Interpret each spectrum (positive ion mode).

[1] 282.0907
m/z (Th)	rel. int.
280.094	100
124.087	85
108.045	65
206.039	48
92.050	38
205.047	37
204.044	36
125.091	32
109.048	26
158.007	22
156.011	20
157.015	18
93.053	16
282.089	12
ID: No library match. Formula: undetermined. Losses from the precursor: C6H6 to 204.044. Fragments with one fitting formula: 124.087 C6H10N3+, 108.045 C6H6NO+, 92.050 C6H6N+. RT 2.4 min.

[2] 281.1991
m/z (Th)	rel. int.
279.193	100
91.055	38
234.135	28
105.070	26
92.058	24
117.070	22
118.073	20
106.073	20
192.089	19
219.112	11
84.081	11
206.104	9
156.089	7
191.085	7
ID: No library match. Formula: undetermined. Fragments with one fitting formula: 117.070 C9H9+, 105.070 C8H9+, 91.055 C7H7+, 84.081 C5H10N+. RT 2.6 min.

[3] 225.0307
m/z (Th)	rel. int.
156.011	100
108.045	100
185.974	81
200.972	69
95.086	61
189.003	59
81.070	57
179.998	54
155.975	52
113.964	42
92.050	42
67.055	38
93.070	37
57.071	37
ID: Best ion formula, uncertain: C7H10N2NaO3S+. The call may need more than this one scan. RT 2.4 min.
Possible structures for C7H10N2O3S [M+Na]+ (probability): 4-amino-N-methoxybenzenesulfonamide, CONS(=O)(=O)c1ccc(N)cc1 (9%); 4-amino-N-hydroxy-N-methylbenzenesulfonamide, CN(O)S(=O)(=O)c1ccc(N)cc1 (6%); other (85%)
Assigned peaks: m/z 156.011 C6H6NO2S+ (loss of CH4NNaO); m/z 113.964 C3NO2S+ (loss of C4H10NNaO); m/z 108.045 C6H6NO+ (loss of CH4NNaO2S); m/z 93.070 C7H9+ (loss of HN2NaO3S); m/z 92.050 C6H6N+ (loss of CH4NNaO3S); m/z 81.070 C6H9+ (loss of CHN2NaO3S); m/z 67.055 C5H7+ (loss of C2H3N2NaO3S); m/z 57.071 C4H9+ (loss of C3HN2NaO3S)

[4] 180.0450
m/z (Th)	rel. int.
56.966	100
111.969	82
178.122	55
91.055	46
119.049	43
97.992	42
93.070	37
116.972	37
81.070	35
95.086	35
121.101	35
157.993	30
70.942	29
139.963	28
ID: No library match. Formula: undetermined. RT 2.4 min.

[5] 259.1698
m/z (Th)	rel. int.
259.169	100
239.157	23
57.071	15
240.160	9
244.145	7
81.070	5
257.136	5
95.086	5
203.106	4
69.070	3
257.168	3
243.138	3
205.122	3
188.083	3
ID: Composition C17H23O2+; not identified further. RT 2.4 min.
Assigned peaks: m/z 259.169 C17H23O2+ precursor; m/z 244.145 C16H20O2+•; m/z 243.138 C16H19O2+ (loss of CH4); m/z 205.122 C13H17O2+ (loss of C4H6); m/z 203.106 C13H15O2+ (loss of C4H8); m/z 188.083 C12H12O2+•; m/z 95.086 C7H11+ (loss of C10H12O2); m/z 81.070 C6H9+ (loss of C11H14O2); m/z 69.070 C5H9+ (loss of C12H14O2); m/z 57.071 C4H9+

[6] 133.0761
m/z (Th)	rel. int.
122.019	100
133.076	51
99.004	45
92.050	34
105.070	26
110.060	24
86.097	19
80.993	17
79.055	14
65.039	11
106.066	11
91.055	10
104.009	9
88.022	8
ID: Best ion formula, uncertain: C8H9N2+. The call may need more than this one scan. Some main peaks are unassigned, so the spectrum may be mixed. RT 2.3 min.

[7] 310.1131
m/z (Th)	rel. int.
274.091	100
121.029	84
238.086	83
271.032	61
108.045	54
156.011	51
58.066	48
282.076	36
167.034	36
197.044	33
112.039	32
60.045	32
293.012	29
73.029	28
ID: Composition C11H20NO9+; not identified further. RT 2.3 min.
Assigned peaks: m/z 197.044 C9H9O5+ (loss of C2H11NO4); m/z 167.034 C8H7O4+ (loss of C3H13NO5); m/z 121.029 C7H5O2+ (loss of C4H15NO7); m/z 112.039 C5H6NO2+ (loss of C6H14O7); m/z 108.045 C6H6NO+; m/z 73.029 C3H5O2+; m/z 60.045 C2H6NO+; m/z 58.066 C3H8N+

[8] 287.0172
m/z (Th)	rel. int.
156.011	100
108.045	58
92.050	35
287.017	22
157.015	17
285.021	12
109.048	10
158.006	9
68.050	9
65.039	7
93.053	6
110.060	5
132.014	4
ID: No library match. Formula: undetermined. Fragments with one fitting formula: 110.060 C6H8NO+, 108.045 C6H6NO+, 68.050 C4H6N+. RT 2.3 min.

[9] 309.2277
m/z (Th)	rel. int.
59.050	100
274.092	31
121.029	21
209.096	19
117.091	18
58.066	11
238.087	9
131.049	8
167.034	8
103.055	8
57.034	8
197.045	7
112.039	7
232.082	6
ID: Tentatively PPG (5), CC(O)COC(C)COC(C)COC(C)COC(C)CO or a related isomer (C15H32O6, [M+H]+). This scan alone may not settle the call. RT 2.4 min.
Possible structures for C15H32O6 [M+H]+ (probability): PPG (5), CC(O)COC(C)COC(C)COC(C)COC(C)CO (30%); CC(O)COC(C)COCC(C)OCC(C)OCC(C)O (8%); other (62%)
Assigned peaks: m/z 117.091 C6H13O2+ (loss of C9H20O4); m/z 103.055 C8H7+; m/z 59.050 C3H7O+; m/z 57.034 C3H5O+

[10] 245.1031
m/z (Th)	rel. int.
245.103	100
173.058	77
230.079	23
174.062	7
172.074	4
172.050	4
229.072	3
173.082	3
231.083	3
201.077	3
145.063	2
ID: Ion C12H13N4O2+, likely [M+H]+ of C12H12N4O2; structure open. RT 2.4 min.
Assigned peaks: m/z 245.103 C12H13N4O2+ precursor; m/z 230.079 C11H10N4O2+•; m/z 229.072 C11H9N4O2+ (loss of CH4); m/z 173.058 C9H7N3O+•; m/z 172.050 C9H6N3O+ (loss of C3H7NO)

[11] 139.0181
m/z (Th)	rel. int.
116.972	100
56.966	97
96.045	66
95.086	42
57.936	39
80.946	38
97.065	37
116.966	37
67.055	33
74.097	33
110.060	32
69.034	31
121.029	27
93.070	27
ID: Likely inorganic or metal-containing ion. This scan alone may not settle the call. RT 2.5 min.

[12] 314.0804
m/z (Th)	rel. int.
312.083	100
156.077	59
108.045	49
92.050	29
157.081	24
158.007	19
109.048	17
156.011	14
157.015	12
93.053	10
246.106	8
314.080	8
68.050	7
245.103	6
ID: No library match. Formula: undetermined. Fragments with one fitting formula: 156.077 C6H10N3O2+, 108.045 C6H6NO+, 92.050 C6H6N+. RT 2.4 min.

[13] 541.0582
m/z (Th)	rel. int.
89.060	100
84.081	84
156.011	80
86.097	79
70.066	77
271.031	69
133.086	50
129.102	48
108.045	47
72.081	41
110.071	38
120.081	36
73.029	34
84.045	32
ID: Possibly a dimer of the ion at 271.031. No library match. Formula: undetermined. Fragments with one fitting formula: 133.086 C6H13O3+, 129.102 C6H13N2O+, 120.081 C8H10N+, 110.071 C5H8N3+, 108.045 C6H6NO+, 89.060 C4H9O2+, 86.097 C5H12N+, 84.081 C5H10N+, 84.045 C4H6NO+. RT 2.4 min.

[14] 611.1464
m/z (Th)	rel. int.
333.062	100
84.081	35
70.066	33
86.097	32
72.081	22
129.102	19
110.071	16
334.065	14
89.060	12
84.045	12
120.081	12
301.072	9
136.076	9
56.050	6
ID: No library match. Formula: undetermined. Fragments with one fitting formula: 136.076 C8H10NO+, 129.102 C6H13N2O+, 120.081 C8H10N+, 110.071 C5H8N3+, 89.060 C4H9O2+, 86.097 C5H12N+, 84.081 C5H10N+, 84.045 C4H6NO+. RT 2.4 min.

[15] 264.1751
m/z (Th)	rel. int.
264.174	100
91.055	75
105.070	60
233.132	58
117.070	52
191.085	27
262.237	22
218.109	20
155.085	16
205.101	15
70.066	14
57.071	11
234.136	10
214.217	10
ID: [M+H]+ of C19H21N, probably Nortriptyline, CNCCC=C1c2ccccc2CCc2ccccc21. RT 2.5 min.
Possible structures for C19H21N [M+H]+ (probability): Nortriptyline, CNCCC=C1c2ccccc2CCc2ccccc21 (72%); other (28%)
Assigned peaks: m/z 264.174 C19H22N+ precursor; m/z 233.132 C18H17+ (loss of CH5N); m/z 218.109 C17H14+•; m/z 205.101 C16H13+ from *C=C1c2ccccc2CCc2ccccc21; m/z 191.085 C15H11+ (loss of C4H11N); m/z 155.085 C12H11+ (loss of C7H11N); m/z 117.070 C9H9+ (loss of C10H13N); m/z 105.070 C8H9+ (loss of C11H13N); m/z 91.055 C7H7+ benzyl/tropylium; m/z 70.066 C4H8N+ (loss of C15H14); m/z 57.071 C4H9+

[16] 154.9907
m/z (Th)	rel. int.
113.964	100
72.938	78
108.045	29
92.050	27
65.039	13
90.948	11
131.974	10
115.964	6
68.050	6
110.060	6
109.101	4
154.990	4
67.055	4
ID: Likely iron adduct ion: FeC4H7N2O+. This scan alone may not settle the call. RT 2.4 min.

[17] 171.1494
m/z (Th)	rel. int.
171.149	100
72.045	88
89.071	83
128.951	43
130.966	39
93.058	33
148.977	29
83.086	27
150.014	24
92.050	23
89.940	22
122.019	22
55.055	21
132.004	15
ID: Ion C9H19N2O+, likely [M+H]+ of C9H18N2O; structure open. RT 2.5 min.
Assigned peaks: m/z 171.149 C9H19N2O+ precursor; m/z 93.058 C6H7N+•; m/z 92.050 C6H6N+ (loss of C3H13NO); m/z 89.071 C3H9N2O+ (loss of C6H10); m/z 83.086 C6H11+ (loss of C3H8N2O); m/z 72.045 C3H6NO+ (loss of C6H13N); m/z 55.055 C4H7+ (loss of C5H12N2O)

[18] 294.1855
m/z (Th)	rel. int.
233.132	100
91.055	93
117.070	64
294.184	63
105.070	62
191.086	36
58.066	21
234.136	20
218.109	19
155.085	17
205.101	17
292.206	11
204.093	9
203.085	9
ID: [M+H]+ of C20H23NO, probably Amitriptylinoxide, C[N+](C)([O-])CCC=C1c2ccccc2CCc2ccccc21. RT 2.5 min.
Possible structures for C20H23NO [M+H]+ (probability): Amitriptylinoxide, C[N+](C)([O-])CCC=C1c2ccccc2CCc2ccccc21 (82%); other (18%)
Assigned peaks: m/z 294.184 C20H24NO+ precursor; m/z 233.132 C18H17+ from *CCC=C1c2ccccc2CCc2ccccc21; m/z 218.109 C17H14+•; m/z 205.101 C16H13+ from *C=C1c2ccccc2CCc2ccccc21; m/z 191.086 C15H11+ (loss of C5H13NO); m/z 155.085 C12H11+ (loss of C8H13NO); m/z 117.070 C9H9+ (loss of C11H15NO); m/z 105.070 C8H9+ (loss of C12H15NO); m/z 91.055 C7H7+ benzyl/tropylium; m/z 58.066 C3H8N+ dimethyliminium

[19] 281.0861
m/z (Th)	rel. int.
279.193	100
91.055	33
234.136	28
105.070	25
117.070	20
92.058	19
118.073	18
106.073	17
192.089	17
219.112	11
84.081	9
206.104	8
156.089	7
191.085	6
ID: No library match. Formula: undetermined. Fragments with one fitting formula: 117.070 C9H9+, 105.070 C8H9+, 91.055 C7H7+. RT 2.5 min.

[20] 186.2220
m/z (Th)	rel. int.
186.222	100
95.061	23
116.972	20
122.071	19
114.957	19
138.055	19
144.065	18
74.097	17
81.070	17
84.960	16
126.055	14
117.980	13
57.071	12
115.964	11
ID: Best ion formula, uncertain: C12H28N+. This scan alone may not settle the call. Some main peaks are unassigned, so the spectrum may be mixed. RT 2.4 min.

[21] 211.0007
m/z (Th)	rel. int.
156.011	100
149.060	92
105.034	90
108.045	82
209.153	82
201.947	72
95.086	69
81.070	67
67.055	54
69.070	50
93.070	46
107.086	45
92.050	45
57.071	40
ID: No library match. Formula: undetermined. RT 2.4 min.

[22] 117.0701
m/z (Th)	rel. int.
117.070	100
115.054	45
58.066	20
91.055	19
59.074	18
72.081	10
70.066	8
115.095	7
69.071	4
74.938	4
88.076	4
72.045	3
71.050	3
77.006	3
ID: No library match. Formula: undetermined. Fragments with one fitting formula: 115.054 C9H7+, 91.055 C7H7+. RT 2.5 min.

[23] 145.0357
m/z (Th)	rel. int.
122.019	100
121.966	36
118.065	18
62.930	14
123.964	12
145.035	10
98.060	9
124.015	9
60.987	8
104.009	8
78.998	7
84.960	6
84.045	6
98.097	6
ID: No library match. Formula: undetermined. Fragments with one fitting formula: 84.045 C4H6NO+. RT 2.4 min.

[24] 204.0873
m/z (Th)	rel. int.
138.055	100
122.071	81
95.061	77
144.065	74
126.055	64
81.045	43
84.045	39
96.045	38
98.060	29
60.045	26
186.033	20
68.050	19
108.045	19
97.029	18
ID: Best ion formula, uncertain: C8H14NO5+. This scan alone may not settle the call. RT 2.4 min.
Assigned peaks: m/z 144.065 C6H10NO3+ (loss of C2H4O2); m/z 138.055 C7H8NO2+ (loss of CH6O3); m/z 126.055 C6H8NO2+ (loss of C2H6O3); m/z 108.045 C6H6NO+ (loss of C2H8O4); m/z 98.060 C5H8NO+ (loss of C3H6O4); m/z 97.029 C5H5O2+ (loss of C3H9NO3); m/z 96.045 C5H6NO+ (loss of C3H8O4); m/z 84.045 C4H6NO+ (loss of C4H8O4); m/z 68.050 C4H6N+ (loss of C4H8O5); m/z 60.045 C2H6NO+ (loss of C6H8O4)

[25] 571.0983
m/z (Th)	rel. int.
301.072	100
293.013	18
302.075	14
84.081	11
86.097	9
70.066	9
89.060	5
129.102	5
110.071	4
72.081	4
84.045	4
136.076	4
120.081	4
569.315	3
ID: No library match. Formula: undetermined. Fragments with one fitting formula: 89.060 C4H9O2+, 86.097 C5H12N+, 84.081 C5H10N+. RT 2.4 min.

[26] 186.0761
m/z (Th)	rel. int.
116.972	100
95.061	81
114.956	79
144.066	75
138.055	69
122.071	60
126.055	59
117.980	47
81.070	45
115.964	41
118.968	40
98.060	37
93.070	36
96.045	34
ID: Composition C8H12NO4+; not identified further. This ion alone may not settle the call. RT 2.6 min.

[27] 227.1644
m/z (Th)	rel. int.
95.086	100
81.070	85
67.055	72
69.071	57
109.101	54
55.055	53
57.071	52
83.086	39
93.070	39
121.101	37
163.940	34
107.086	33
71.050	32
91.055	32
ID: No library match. Formula: undetermined. Fragments with one fitting formula: 121.101 C9H13+, 109.101 C8H13+, 107.086 C8H11+, 95.086 C7H11+, 93.070 C7H9+, 83.086 C6H11+, 81.070 C6H9+. RT 2.5 min.

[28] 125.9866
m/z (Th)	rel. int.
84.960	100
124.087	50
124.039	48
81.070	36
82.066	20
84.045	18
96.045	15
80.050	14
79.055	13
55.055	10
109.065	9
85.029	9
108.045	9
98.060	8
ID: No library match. Formula: undetermined. RT 2.4 min.

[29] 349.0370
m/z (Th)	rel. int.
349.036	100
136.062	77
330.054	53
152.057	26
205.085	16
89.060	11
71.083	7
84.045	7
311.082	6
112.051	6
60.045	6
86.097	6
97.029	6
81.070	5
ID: Best ion formula, uncertain: C12H14KN4O4S+. This scan alone may not settle the call. RT 2.4 min.

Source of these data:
Species: Mus musculus
Acquired on: Q Exactive
Preparation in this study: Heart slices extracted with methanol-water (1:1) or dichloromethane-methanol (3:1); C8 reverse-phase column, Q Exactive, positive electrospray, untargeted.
Run type: standard
Method: C8 column, positive mode, Q Exactive
Project: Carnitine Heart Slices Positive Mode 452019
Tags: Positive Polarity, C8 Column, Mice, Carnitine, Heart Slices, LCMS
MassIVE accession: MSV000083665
